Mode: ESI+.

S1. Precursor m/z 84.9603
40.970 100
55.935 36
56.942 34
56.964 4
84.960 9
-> Likely inorganic or metal-containing ion. (p = 0.80).

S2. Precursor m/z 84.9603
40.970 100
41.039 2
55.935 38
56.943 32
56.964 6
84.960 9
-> Likely inorganic or metal-containing ion. (p = 0.80).

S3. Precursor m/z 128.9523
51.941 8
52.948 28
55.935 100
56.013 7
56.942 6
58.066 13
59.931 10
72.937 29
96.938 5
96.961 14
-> Likely inorganic or metal-containing ion. (p = 0.80).

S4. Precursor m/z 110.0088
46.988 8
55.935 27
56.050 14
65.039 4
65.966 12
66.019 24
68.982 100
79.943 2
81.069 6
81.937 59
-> Likely inorganic or metal-containing ion. (p = 0.80).

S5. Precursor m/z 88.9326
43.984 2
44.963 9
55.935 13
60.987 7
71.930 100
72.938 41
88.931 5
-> Likely inorganic or metal-containing ion. (p = 0.80).

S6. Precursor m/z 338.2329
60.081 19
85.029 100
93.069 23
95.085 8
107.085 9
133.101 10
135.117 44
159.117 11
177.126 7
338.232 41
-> Ion C19H32NO4+, likely [M+H]+ of C19H31NO4; structure open. (p = 0.78).
Peak formulas, by exact mass: 338.232 C19H32NO4+ (precursor); 159.117 C12H15+; 135.117 C10H15+; 133.101 C10H13+; 107.085 C8H11+; 95.085 C7H11+; 93.069 C7H9+; 85.029 C4H5O2+; 60.081 C3H10N+

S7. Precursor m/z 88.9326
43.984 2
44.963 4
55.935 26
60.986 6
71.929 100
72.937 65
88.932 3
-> Likely inorganic or metal-containing ion. (p = 0.80).

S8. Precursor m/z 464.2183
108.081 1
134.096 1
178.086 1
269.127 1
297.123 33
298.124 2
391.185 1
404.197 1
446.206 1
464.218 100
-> Ion C26H30N3O5+, likely [M+H]+ of C26H29N3O5; structure open. Likely class: Tetrapyrroles and derivatives. (p = 0.83).
Peak formulas, by exact mass: 464.218 C26H30N3O5+ (precursor); 404.197 C24H26N3O3+ loss of C2H4O2; 297.123 C17H17N2O3+

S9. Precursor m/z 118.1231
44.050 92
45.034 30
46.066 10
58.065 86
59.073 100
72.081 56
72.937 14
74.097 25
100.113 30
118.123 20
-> Likely N,N-Diethylethanolamine, CCN(CC)CCO (C6H15NO, [M+H]+). (p = 0.80).
Chance of each structure for C6H15NO [M+H]+: N,N-Diethylethanolamine, CCN(CC)CCO: 80%; something else: 20%
Peak formulas, by exact mass: 118.123 C6H16NO+ (precursor); 100.113 C6H14N+ loss of H2O; 74.097 C4H12N+ loss of C2H4O; 72.081 C4H10N+ loss of C2H6O; 58.065 C3H8N+ loss of C3H8O; 46.066 C2H8N+ loss of C4H8O; 45.034 C2H5O+ loss of C4H11N; 44.050 C2H6N+ loss of C4H10O

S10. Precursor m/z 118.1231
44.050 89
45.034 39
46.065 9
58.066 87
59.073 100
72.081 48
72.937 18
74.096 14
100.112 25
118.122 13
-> Likely N,N-Diethylethanolamine, CCN(CC)CCO (C6H15NO, [M+H]+). (p = 0.80).
Chance of each structure for C6H15NO [M+H]+: N,N-Diethylethanolamine, CCN(CC)CCO: 80%; something else: 20%
Peak formulas, by exact mass: 118.122 C6H16NO+ (precursor); 100.112 C6H14N+ loss of H2O; 74.096 C4H12N+ loss of C2H4O; 72.081 C4H10N+ loss of C2H6O; 58.066 C3H8N+ loss of C3H8O; 46.065 C2H8N+ loss of C4H8O; 45.034 C2H5O+ loss of C4H11N; 44.050 C2H6N+ loss of C4H10O

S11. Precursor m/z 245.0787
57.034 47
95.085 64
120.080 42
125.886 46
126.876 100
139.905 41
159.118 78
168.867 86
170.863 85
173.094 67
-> Small ions: 95.085 C7H11+, 57.034 C3H5O+. Formula: undetermined. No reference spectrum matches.

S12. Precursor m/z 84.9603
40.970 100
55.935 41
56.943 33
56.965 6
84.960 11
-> Likely inorganic or metal-containing ion. (p = 0.80).

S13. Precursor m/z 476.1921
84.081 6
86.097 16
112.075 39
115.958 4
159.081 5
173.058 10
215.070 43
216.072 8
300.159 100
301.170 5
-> Ion C24H30NO9+, likely [M+H]+ of C24H29NO9; structure open. (p = 0.82).
Peak formulas, by exact mass: 300.159 C18H22NO3+; 215.070 C13H11O3+; 159.081 C11H11O+; 112.075 C6H10NO+; 86.097 C5H12N+; 84.081 C5H10N+

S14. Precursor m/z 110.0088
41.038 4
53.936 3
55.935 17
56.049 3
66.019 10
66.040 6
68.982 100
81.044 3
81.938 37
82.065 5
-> Likely inorganic or metal-containing ion. (p = 0.80).

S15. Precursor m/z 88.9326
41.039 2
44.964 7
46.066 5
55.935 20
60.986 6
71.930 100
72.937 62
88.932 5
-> Likely inorganic or metal-containing ion. (p = 0.80).

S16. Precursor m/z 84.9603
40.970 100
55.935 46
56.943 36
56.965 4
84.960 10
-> Likely inorganic or metal-containing ion. (p = 0.80).

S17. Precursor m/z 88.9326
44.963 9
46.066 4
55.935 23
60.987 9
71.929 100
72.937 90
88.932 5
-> Likely inorganic or metal-containing ion. (p = 0.80).

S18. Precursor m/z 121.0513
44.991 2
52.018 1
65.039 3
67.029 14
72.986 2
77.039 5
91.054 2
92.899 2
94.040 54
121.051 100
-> Likely Purine, c1ncc2nc[nH]c2n1 (C5H4N4, [M+H]+). (p = 0.83).
Chance of each structure for C5H4N4 [M+H]+: Purine, c1ncc2nc[nH]c2n1: 83%; something else: 17%
Peak formulas, by exact mass: 121.051 C5H5N4+ (precursor); 94.040 C4H4N3+ loss of HCN; 67.029 C3H3N2+ loss of C2H2N2

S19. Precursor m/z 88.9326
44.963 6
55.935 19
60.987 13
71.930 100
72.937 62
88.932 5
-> Likely inorganic or metal-containing ion. (p = 0.80).

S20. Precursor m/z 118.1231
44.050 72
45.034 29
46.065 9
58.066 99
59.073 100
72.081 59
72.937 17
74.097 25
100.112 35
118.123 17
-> Likely N,N-Diethylethanolamine, CCN(CC)CCO (C6H15NO, [M+H]+). (p = 0.80).
Chance of each structure for C6H15NO [M+H]+: N,N-Diethylethanolamine, CCN(CC)CCO: 80%; something else: 20%
Peak formulas, by exact mass: 118.123 C6H16NO+ (precursor); 100.112 C6H14N+ loss of H2O; 74.097 C4H12N+ loss of C2H4O; 72.081 C4H10N+ loss of C2H6O; 58.066 C3H8N+ loss of C3H8O; 46.065 C2H8N+ loss of C4H8O; 45.034 C2H5O+ loss of C4H11N; 44.050 C2H6N+ loss of C4H10O

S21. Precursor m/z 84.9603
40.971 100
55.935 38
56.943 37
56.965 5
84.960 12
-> Likely inorganic or metal-containing ion. (p = 0.80).

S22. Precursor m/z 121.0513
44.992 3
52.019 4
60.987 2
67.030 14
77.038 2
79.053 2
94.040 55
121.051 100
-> Likely Purine, c1ncc2nc[nH]c2n1 (C5H4N4, [M+H]+). (p = 0.85).
Chance of each structure for C5H4N4 [M+H]+: Purine, c1ncc2nc[nH]c2n1: 85%; something else: 15%
Peak formulas, by exact mass: 121.051 C5H5N4+ (precursor); 94.040 C4H4N3+ loss of HCN; 67.030 C3H3N2+ loss of C2H2N2; 52.019 C3H2N+ loss of C2H3N3

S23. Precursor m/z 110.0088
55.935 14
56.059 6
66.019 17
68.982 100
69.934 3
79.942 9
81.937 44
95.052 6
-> Likely inorganic or metal-containing ion. (p = 0.80).

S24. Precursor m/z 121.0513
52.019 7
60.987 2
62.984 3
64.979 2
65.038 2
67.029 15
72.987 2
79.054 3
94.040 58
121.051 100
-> Likely Purine, c1ncc2nc[nH]c2n1 (C5H4N4, [M+H]+). Likely class: Diazines. (p = 0.78).
Chance of each structure for C5H4N4 [M+H]+: Purine, c1ncc2nc[nH]c2n1: 78%; 4-aminopyrimidine-5-carbonitrile, N#Cc1cncnc1N: 4%; 1H-pyrrolo[2,3-d]imidazol-5-imine, N=C1C=c2[nH]cnc2=N1: 3%; something else: 15%
Peak formulas, by exact mass: 121.051 C5H5N4+ (precursor); 94.040 C4H4N3+ loss of HCN; 67.029 C3H3N2+ loss of C2H2N2; 52.019 C3H2N+ loss of C2H3N3

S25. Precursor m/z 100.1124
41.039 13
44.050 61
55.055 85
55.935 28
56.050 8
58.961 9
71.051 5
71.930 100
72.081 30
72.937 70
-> Ion C6H14N+, likely [M+H]+ of C6H13N; structure open.

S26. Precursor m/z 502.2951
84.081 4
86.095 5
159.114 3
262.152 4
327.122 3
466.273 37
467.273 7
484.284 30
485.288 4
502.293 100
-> Tentative composition C30H39F3NO2+. (p = 0.57).
Chance of each structure for C30H38F3NO2 [M+H]+: CC1(C)Cc2nc(C3CCCC3)c(C(O)c3ccc(C(F)(F)F)cc3)c(C3CCCCC3)c2C(O)C1: 23%; something else: 77%
Peak formulas, by exact mass: 502.293 C30H39F3NO2+ (precursor); 484.284 C30H37F3NO+ loss of H2O; 466.273 C30H35F3N+ loss of 2 H2O; 262.152 C17H20F2+•; 84.081 C5H10N+

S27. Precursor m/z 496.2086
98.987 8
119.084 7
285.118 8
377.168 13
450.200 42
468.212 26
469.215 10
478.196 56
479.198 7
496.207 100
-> Tentative composition C26H30N3O7+. (p = 0.54).
Peak formulas, by exact mass: 496.207 C26H30N3O7+ (precursor); 478.196 C26H28N3O6+ loss of H2O; 468.212 C25H30N3O6+ loss of CO; 450.200 C25H28N3O5+ loss of CH2O2

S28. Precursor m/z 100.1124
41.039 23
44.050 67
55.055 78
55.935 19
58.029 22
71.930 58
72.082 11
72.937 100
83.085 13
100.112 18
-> Ion C6H14N+, likely [M+H]+ of C6H13N; structure open.

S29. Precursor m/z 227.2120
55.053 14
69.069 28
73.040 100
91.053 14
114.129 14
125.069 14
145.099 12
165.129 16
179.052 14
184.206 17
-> Tentative composition C13H27N2O+. (p = 0.80).
Peak formulas, by exact mass: 184.206 C12H26N+ loss of HNCO; 73.040 C2H5N2O+; 69.069 C5H9+

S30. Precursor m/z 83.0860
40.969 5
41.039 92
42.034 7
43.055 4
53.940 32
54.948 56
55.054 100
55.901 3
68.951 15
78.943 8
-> Tentative composition C6H11+. The call may need more than this one scan. (p = 0.79).
Peak formulas, by exact mass: 55.054 C4H7+ loss of C2H4; 43.055 C3H7+ loss of C3H4; 41.039 C3H5+ loss of C3H6

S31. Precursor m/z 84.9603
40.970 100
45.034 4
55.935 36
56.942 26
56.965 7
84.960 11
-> Likely inorganic or metal-containing ion. (p = 0.80).

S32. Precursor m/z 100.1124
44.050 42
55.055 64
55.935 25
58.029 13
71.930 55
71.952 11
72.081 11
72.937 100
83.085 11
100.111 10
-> Ion C6H14N+, likely [M+H]+ of C6H13N; structure open. Much of the strong signal is not assigned to this ion.

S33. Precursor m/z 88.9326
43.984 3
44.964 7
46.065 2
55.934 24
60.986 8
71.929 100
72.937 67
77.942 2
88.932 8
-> Likely inorganic or metal-containing ion. (p = 0.80).

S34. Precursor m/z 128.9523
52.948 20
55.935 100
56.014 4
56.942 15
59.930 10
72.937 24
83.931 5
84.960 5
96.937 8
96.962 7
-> Likely inorganic or metal-containing ion. (p = 0.80).

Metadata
Organism or sample type: Homo sapiens
Acquired on: 6545 Q-TOF LC/MS
Dose: 30 uL injection
Dataset: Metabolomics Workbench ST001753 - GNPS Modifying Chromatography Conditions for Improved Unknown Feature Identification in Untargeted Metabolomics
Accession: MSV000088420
